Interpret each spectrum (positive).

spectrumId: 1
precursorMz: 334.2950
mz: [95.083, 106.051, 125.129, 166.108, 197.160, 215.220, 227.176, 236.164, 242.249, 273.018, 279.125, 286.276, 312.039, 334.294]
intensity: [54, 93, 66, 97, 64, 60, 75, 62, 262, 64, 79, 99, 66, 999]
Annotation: Ion formula C18H40NO4+; adduct and structure open. A better scan would help confirm this. It comes off at 5.3 min.

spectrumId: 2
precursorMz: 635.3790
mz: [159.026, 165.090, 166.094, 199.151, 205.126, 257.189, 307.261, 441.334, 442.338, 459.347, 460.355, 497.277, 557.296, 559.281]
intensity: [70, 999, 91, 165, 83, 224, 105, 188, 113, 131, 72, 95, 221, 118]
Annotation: Ion formula probably C35H55O10+. A better scan would help confirm this. (p = 0.72). It comes off at 5.4 min.
Peaks:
459.347 C29H47O4+ (loss of C6H8O6)
441.334 C29H45O3+ (loss of C6H10O7)
307.261 C20H35O2+
257.189 C18H25O+
165.090 C10H13O2+

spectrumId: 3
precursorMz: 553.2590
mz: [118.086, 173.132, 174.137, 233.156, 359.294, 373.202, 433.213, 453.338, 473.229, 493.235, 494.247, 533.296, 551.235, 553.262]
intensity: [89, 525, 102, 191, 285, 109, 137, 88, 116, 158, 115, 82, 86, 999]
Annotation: Ion formula probably C26H42NaO11+. A better scan would help confirm this. (p = 0.87). It comes off at 5.3 min.
Peaks:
553.262 C26H42NaO11+ precursor
173.132 C13H17+

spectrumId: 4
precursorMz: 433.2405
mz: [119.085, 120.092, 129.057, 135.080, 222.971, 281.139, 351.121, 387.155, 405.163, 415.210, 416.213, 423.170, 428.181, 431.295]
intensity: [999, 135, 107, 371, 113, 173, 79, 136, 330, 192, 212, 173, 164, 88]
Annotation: Precursor loses NH3 to 416.213. Fragments with one fitting formula: 135.080 C9H11O+, 119.085 C9H11+. It comes off at 5.3 min.

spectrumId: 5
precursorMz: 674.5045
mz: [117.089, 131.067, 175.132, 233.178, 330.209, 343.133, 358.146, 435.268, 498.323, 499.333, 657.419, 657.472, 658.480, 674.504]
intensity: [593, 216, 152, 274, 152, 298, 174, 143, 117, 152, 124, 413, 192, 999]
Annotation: Ion formula probably C33H72NO12+. A better scan would help confirm this. It comes off at 5.4 min.

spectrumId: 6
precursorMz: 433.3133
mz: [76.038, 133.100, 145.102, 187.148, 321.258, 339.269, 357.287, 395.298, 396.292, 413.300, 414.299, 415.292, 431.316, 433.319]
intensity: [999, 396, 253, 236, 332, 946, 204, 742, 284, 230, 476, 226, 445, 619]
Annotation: Fragments with one fitting formula: 133.100 C10H13+, 76.038 C2H6NO2+. It comes off at 5.3 min.

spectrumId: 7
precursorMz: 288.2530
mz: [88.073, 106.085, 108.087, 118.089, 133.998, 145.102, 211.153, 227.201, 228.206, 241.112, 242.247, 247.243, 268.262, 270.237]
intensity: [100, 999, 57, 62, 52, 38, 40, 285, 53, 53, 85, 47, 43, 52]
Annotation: Candidate ion formulas, none certain: C16H34NO3+ 0.76. Top candidate: [M+H]+ of C16H33NO3. Assuming C16H34NO3+: peaks explained: 242.247 C15H32NO+, 227.201 C14H27O2+, 106.085 C4H12NO2+. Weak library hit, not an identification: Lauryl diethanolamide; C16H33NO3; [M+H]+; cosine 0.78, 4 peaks. It comes off at 5.4 min.

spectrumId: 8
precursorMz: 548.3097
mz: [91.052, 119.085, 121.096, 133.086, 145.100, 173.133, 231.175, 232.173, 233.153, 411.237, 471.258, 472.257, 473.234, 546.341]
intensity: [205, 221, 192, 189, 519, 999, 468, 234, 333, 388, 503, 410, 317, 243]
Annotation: Fragments with one fitting formula: 145.100 C11H13+, 133.086 C6H13O3+, 121.096 C4H13N2O2+, 119.085 C9H11+. It comes off at 5.2 min.

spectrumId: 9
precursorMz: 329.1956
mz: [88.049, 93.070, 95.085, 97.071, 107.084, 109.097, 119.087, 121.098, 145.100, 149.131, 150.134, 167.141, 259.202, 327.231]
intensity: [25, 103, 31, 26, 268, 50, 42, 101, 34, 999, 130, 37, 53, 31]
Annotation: Likely formula C17H28O6 ([M+H]+, ion C17H29O6+). A better scan would help confirm this. (p = 0.78). It comes off at 5.4 min.
Peaks:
149.131 C11H17+ (loss of C6H12O6)
107.084 C8H11+
93.070 C7H9+

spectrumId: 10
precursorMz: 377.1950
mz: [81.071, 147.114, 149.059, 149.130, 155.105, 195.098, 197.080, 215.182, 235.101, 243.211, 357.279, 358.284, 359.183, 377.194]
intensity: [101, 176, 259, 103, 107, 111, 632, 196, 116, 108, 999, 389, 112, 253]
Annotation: Ion formula probably C21H29O6+. A better scan would help confirm this. Some main peaks are unassigned, so the spectrum may be mixed. It comes off at 5.6 min.

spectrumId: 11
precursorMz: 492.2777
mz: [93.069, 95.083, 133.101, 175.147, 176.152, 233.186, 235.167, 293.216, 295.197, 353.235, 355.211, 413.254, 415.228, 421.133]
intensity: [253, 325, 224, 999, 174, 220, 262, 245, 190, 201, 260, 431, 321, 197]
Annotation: Ion formula probably C27H42NO5S+. (p = 0.61). It comes off at 5.5 min.
Peaks:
415.228 C25H35O3S+ (loss of C2H7NO2)
413.254 C25H35NO4+•
355.211 C22H29NO3+•
353.235 C17H37O5S+ (loss of C10H5N)
293.216 C18H31NS+•
235.167 C15H23O2+
175.147 C13H19+
133.101 C10H13+
93.069 C7H9+

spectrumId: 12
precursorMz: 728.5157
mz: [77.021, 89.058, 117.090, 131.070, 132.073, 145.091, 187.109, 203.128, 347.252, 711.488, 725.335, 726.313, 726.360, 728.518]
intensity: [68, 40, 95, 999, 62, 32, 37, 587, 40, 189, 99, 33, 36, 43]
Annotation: Precursor loses NH3 to 711.488. Fragments with one fitting formula: 131.070 C6H11O3+. It comes off at 5.7 min.

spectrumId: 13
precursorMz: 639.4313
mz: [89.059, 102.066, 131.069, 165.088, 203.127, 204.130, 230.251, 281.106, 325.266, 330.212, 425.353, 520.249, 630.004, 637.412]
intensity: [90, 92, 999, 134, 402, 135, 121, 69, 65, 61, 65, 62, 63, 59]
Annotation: Fragments with one fitting formula: 102.066 C3H8N3O+, 89.059 C4H9O2+. It comes off at 5.3 min.

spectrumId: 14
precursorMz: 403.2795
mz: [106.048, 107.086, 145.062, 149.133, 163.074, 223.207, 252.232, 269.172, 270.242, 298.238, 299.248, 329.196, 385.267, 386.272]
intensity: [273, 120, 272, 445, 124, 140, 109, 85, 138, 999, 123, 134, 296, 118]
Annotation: Likely formula C20H38N2O6 ([M+H]+, ion C20H39N2O6+). It comes off at 5.4 min.

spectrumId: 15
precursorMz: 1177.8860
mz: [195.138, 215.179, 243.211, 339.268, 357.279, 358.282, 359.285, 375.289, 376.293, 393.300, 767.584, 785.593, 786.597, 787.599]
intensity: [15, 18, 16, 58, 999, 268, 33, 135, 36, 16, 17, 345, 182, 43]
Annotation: Ion formula probably C71H122N2O9P+. A better scan would help confirm this. (p = 0.77). It comes off at 5.5 min.
Peaks:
357.279 C24H37O2+
339.268 C24H35O+

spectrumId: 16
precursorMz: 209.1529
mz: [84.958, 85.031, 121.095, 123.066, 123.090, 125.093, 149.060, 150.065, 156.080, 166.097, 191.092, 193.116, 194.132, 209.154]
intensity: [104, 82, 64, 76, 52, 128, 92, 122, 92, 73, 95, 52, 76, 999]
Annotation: Ion formula probably C13H21O2+. A better scan would help confirm this. It comes off at 5.5 min.

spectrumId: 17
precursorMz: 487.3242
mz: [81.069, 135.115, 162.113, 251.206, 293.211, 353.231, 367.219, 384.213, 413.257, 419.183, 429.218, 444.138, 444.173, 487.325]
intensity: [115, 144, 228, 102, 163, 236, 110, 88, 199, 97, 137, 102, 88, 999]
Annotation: Fragments with one fitting formula: 135.115 C10H15+, 81.069 C6H9+. It comes off at 5.5 min.

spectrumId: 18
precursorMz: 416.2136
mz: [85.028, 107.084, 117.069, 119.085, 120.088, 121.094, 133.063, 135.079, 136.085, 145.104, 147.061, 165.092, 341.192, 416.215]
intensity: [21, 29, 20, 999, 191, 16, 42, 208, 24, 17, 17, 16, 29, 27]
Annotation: Ion formula probably C17H30N5O7+. The call may need more than this one scan. (p = 0.57). It comes off at 5.3 min.
Peaks:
416.215 C17H30N5O7+ precursor
135.079 C9H11O+
119.085 C9H11+

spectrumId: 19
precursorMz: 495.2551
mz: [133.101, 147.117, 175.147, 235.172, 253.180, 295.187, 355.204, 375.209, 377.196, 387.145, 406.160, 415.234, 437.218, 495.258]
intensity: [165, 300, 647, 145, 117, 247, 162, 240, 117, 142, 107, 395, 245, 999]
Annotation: Fragments with one fitting formula: 133.101 C10H13+. It comes off at 5.5 min.

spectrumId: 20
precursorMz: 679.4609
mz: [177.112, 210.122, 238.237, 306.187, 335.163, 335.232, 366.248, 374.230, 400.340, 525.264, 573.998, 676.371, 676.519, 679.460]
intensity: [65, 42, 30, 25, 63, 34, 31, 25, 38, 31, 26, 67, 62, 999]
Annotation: Ion formula probably C33H68NaO12+. Another ion of the same compound would help confirm this. It comes off at 5.4 min.

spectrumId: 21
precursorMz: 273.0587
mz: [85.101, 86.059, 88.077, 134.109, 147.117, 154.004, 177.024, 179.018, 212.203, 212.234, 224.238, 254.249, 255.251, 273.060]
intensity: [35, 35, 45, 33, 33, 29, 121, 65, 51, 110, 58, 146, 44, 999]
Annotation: Fragments with one fitting formula: 86.059 C4H8NO+. It comes off at 5.4 min.

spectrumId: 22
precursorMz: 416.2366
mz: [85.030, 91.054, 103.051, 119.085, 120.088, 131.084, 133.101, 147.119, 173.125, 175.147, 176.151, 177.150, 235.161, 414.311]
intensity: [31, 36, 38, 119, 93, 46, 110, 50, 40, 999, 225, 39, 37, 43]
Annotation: Tentatively Cc1cc(C(C)(C)C)cc(C)c1CN1CCN(c2ccc(S(N)(=O)=O)cc2)CC1 (C23H33N3O2S, [M+H]+). (p = 0.50). It comes off at 5.6 min.
Candidates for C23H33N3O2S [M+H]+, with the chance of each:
Cc1cc(C(C)(C)C)cc(C)c1CN1CCN(c2ccc(S(N)(=O)=O)cc2)CC1 0.50
something else 0.50
Peaks:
175.147 C13H19+
147.119 C8H19S+
133.101 C10H13+
119.085 C9H11+

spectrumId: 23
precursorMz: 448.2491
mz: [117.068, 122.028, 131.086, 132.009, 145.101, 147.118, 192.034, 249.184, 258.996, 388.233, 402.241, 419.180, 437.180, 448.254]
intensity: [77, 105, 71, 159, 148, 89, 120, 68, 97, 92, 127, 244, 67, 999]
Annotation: Precursor loses CH2O2 to 402.241. Fragments with one fitting formula: 145.101 C11H13+. It comes off at 5.6 min.

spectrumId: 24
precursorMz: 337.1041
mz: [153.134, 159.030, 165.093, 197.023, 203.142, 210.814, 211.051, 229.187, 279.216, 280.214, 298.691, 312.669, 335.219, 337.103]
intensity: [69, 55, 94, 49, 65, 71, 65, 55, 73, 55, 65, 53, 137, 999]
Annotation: Ion formula probably C18H18NaO5+. A better scan would help confirm this. It comes off at 5.6 min.

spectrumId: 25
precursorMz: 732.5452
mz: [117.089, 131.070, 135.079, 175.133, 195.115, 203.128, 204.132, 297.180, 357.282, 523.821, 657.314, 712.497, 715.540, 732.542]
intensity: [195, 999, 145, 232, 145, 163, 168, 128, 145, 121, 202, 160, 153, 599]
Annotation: Ion formula probably C36H78NO13+. A better scan would help confirm this. It comes off at 5.6 min.

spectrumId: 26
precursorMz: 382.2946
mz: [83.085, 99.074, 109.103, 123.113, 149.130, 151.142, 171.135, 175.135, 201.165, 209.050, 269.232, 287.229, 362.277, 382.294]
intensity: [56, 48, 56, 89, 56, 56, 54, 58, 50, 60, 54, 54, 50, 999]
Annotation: Ion formula probably C22H40NO4+. It comes off at 5.4 min.

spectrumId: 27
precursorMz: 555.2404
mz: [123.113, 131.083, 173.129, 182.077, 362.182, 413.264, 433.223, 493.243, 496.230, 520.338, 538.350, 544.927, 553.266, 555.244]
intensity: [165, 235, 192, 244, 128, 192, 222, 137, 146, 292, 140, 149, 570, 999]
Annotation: Unknown. It comes off at 5.2 min.

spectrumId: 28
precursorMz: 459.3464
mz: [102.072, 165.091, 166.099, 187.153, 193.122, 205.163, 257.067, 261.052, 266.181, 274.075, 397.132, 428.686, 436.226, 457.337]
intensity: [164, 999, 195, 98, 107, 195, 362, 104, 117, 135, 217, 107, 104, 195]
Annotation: Ion formula probably C29H47O4+. Some main peaks are unassigned, so the spectrum may be mixed. It comes off at 5.4 min.

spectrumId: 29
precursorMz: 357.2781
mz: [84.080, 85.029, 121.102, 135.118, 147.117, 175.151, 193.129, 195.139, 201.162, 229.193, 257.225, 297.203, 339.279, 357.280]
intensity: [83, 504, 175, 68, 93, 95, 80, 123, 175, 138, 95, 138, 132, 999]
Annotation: Fragments with one fitting formula: 85.029 C4H5O2+, 84.080 C5H10N+. It comes off at 5.4 min.

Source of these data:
Organism: Homo sapiens
Instrument: maXis impact HD
Sample: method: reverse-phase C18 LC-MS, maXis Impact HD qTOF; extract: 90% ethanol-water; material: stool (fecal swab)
Project: American Gut Phase 1 - Metabolomics
Keywords: human, stool, fecal, metabolome
Accession: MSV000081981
